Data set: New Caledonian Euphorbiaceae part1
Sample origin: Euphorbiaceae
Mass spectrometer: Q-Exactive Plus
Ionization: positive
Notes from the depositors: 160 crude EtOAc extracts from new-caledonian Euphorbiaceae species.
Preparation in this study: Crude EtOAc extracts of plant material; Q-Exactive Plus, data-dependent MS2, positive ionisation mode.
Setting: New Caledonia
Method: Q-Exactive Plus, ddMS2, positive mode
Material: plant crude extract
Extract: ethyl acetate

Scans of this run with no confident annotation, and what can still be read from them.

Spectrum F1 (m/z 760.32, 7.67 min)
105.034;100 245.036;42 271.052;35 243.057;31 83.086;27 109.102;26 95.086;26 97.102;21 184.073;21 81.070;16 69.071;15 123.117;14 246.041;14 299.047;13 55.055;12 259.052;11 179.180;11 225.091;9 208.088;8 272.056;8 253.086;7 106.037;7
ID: Low-mass fragments fit 123.117 C9H15+, 109.102 C8H13+, 97.102 C7H13+, 95.086 C7H11+, 83.086 C6H11+, 81.070 C6H9+, 69.071 C5H9+, 55.055 C4H7+.

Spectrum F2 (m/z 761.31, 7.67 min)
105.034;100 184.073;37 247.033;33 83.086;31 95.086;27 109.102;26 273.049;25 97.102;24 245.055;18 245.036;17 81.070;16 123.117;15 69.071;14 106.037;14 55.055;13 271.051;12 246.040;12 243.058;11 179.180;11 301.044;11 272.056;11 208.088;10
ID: Low-mass fragments fit 123.117 C9H15+, 109.102 C8H13+, 97.102 C7H13+, 95.086 C7H11+, 83.086 C6H11+, 81.070 C6H9+, 69.071 C5H9+, 55.055 C4H7+.

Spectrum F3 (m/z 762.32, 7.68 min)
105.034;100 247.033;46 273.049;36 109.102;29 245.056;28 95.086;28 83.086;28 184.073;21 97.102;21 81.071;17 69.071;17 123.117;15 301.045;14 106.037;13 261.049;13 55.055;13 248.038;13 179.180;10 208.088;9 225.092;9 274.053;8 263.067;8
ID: Low-mass fragments fit 123.117 C9H15+, 109.102 C8H13+, 97.102 C7H13+, 95.086 C7H11+, 83.086 C6H11+, 81.071 C6H9+, 69.071 C5H9+, 55.055 C4H7+.

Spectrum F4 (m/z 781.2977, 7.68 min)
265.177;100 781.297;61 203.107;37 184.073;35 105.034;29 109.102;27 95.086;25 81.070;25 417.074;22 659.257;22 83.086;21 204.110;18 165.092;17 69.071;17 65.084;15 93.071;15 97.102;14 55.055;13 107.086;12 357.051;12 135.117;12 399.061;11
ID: Low-mass fragments fit 135.117 C10H15+, 109.102 C8H13+, 107.086 C8H11+, 97.102 C7H13+, 95.086 C7H11+, 93.071 C7H9+, 83.086 C6H11+, 81.070 C6H9+, 69.071 C5H9+, 55.055 C4H7+.

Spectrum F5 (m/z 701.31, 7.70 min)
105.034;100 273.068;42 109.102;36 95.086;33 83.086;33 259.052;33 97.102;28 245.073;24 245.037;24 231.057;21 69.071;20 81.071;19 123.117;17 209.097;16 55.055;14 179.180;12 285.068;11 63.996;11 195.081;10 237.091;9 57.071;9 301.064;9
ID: Low-mass fragments fit 123.117 C9H15+, 109.102 C8H13+, 97.102 C7H13+, 95.086 C7H11+, 83.086 C6H11+, 81.071 C6H9+, 69.071 C5H9+, 57.071 C4H9+, 55.055 C4H7+.

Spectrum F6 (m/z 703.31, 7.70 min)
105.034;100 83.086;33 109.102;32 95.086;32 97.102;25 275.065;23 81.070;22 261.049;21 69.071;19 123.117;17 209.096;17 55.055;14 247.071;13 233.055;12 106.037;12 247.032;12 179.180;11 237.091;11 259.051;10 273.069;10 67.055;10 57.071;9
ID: Low-mass fragments fit 123.117 C9H15+, 109.102 C8H13+, 97.102 C7H13+, 95.086 C7H11+, 83.086 C6H11+, 81.070 C6H9+, 69.071 C5H9+, 67.055 C5H7+, 57.071 C4H9+, 55.055 C4H7+.

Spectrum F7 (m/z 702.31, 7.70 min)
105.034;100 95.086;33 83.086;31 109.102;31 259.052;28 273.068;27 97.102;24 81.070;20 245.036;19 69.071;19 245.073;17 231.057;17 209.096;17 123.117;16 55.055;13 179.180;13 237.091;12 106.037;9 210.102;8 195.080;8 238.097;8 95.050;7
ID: Low-mass fragments fit 123.117 C9H15+, 109.102 C8H13+, 97.102 C7H13+, 95.086 C7H11+, 95.050 C6H7O+, 83.086 C6H11+, 81.070 C6H9+, 69.071 C5H9+, 55.055 C4H7+.

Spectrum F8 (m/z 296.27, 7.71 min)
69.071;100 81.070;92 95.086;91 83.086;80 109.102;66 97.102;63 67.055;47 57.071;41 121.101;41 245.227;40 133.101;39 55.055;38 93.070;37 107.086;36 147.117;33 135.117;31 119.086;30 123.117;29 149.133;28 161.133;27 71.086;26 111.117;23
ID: Low-mass fragments fit 149.133 C11H17+, 135.117 C10H15+, 123.117 C9H15+, 121.101 C9H13+, 111.117 C8H15+, 109.102 C8H13+, 107.086 C8H11+, 97.102 C7H13+, 95.086 C7H11+, 93.070 C7H9+, 83.086 C6H11+, 81.070 C6H9+, 71.086 C5H11+, 69.071 C5H9+, 67.055 C5H7+, 57.071 C4H9+, 55.055 C4H7+.

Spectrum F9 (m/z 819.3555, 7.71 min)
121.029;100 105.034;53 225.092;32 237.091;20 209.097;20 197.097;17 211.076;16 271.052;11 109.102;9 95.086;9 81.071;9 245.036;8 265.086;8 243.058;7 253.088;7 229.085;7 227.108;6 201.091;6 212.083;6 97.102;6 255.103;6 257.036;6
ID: Low-mass fragments fit 109.102 C8H13+, 97.102 C7H13+, 95.086 C7H11+, 81.071 C6H9+.

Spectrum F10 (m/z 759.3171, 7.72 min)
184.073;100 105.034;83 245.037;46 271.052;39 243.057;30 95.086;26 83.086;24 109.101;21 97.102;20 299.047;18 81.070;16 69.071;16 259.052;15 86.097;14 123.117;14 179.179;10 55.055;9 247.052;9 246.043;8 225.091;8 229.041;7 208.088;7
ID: Low-mass fragments fit 123.117 C9H15+, 109.101 C8H13+, 97.102 C7H13+, 95.086 C7H11+, 86.097 C5H12N+, 83.086 C6H11+, 81.070 C6H9+, 69.071 C5H9+, 55.055 C4H7+.

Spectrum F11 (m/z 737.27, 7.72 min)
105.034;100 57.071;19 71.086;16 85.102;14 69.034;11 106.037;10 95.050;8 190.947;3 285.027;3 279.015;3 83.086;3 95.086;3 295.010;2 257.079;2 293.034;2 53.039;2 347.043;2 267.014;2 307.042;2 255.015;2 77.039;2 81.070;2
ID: Low-mass fragments fit 95.050 C6H7O+, 85.102 C6H13+, 71.086 C5H11+, 69.034 C4H5O+, 57.071 C4H9+.

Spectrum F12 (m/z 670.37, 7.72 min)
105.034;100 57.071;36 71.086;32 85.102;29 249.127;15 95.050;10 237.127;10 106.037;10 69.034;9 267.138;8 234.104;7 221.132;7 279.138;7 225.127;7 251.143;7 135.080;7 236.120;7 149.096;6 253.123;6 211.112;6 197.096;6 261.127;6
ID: Low-mass fragments fit 95.050 C6H7O+, 85.102 C6H13+, 71.086 C5H11+, 69.034 C4H5O+, 57.071 C4H9+.

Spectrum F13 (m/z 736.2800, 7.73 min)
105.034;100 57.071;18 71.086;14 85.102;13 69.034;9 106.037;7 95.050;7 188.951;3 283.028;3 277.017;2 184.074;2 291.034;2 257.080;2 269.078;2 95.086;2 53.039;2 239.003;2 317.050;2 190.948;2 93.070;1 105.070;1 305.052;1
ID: Low-mass fragments fit 95.050 C6H7O+, 85.102 C6H13+, 71.086 C5H11+, 69.034 C4H5O+, 57.071 C4H9+.

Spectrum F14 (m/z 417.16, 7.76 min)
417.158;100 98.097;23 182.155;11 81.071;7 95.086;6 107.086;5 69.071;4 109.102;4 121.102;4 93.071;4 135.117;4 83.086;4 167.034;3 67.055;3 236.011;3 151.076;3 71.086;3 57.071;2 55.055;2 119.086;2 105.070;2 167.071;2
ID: Low-mass fragments fit 135.117 C10H15+, 121.102 C9H13+, 119.086 C9H11+, 109.102 C8H13+, 107.086 C8H11+, 105.070 C8H9+, 98.097 C6H12N+, 95.086 C7H11+, 93.071 C7H9+, 83.086 C6H11+, 81.071 C6H9+, 71.086 C5H11+, 69.071 C5H9+, 67.055 C5H7+, 57.071 C4H9+, 55.055 C4H7+.

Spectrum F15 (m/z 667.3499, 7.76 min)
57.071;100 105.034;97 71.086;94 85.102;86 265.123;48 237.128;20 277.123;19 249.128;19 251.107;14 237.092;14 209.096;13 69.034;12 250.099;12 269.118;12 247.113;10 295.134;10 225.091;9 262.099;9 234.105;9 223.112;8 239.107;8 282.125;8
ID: Low-mass fragments fit 85.102 C6H13+, 71.086 C5H11+, 69.034 C4H5O+, 57.071 C4H9+.

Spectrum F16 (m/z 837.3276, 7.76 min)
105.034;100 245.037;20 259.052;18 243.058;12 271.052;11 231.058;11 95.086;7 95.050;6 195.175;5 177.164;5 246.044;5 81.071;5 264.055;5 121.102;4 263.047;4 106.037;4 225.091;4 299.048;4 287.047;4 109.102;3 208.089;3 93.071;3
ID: Low-mass fragments fit 95.086 C7H11+, 95.050 C6H7O+.

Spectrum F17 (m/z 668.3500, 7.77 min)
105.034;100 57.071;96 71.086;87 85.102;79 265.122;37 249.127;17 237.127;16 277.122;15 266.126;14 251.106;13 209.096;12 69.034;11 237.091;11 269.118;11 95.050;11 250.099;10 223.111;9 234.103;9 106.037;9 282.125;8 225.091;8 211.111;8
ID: Low-mass fragments fit 95.050 C6H7O+, 85.102 C6H13+, 71.086 C5H11+, 69.034 C4H5O+, 57.071 C4H9+.

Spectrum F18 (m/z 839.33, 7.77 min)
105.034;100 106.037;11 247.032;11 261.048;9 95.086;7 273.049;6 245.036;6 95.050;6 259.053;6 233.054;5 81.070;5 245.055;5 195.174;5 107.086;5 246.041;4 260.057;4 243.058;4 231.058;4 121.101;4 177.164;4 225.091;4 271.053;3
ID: Low-mass fragments fit 95.086 C7H11+, 95.050 C6H7O+, 81.070 C6H9+.

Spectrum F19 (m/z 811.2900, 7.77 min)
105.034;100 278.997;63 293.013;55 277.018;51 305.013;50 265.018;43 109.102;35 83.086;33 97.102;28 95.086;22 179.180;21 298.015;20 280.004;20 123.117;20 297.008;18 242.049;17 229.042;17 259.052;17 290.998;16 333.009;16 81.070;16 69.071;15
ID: Low-mass fragments fit 123.117 C9H15+, 109.102 C8H13+, 97.102 C7H13+, 95.086 C7H11+, 83.086 C6H11+, 81.070 C6H9+, 69.071 C5H9+.

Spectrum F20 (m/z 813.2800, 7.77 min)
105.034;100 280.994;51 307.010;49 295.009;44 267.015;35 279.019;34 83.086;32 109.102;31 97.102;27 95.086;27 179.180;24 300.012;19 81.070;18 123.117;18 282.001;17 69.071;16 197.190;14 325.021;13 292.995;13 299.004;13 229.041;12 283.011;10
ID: Low-mass fragments fit 123.117 C9H15+, 109.102 C8H13+, 97.102 C7H13+, 95.086 C7H11+, 83.086 C6H11+, 81.070 C6H9+, 69.071 C5H9+.

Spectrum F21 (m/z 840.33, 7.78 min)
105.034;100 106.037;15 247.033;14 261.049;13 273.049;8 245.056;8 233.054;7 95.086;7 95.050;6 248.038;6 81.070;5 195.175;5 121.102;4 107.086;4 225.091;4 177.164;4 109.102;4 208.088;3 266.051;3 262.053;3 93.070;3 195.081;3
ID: Low-mass fragments fit 95.086 C7H11+, 95.050 C6H7O+.

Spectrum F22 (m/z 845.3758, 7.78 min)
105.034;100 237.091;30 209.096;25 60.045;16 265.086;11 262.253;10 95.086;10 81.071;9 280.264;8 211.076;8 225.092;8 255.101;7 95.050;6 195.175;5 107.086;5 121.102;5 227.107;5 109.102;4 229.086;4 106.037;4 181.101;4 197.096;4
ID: Low-mass fragments fit 95.086 C7H11+, 95.050 C6H7O+, 81.071 C6H9+, 60.045 C2H6NO+.
